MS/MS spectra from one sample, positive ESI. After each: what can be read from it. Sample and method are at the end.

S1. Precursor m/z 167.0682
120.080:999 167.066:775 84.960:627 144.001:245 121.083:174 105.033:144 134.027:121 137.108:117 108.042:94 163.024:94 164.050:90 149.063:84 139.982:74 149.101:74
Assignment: Reads as inorganic or metal-containing ion. A better scan would help confirm this. (p = 0.68). RT = 35 s

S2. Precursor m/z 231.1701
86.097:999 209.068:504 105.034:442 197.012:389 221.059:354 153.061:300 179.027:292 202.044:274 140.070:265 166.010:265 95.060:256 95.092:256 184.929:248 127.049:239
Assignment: Ion formula C11H23N2O3+; adduct and structure open. A better scan would help confirm this. Some main peaks are unassigned, so the spectrum may be mixed. RT = 42 s

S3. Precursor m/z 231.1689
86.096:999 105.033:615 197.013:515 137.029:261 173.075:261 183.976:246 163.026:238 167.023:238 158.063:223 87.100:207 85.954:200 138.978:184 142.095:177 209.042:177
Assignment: Ion formula C11H23N2O3+; adduct and structure open. A better scan would help confirm this. Some main peaks are unassigned, so the spectrum may be mixed. RT = 44 s

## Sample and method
Sample origin: Homo sapiens
Acquired on: maXis
Material: feces
Data set: Danone fermentation study
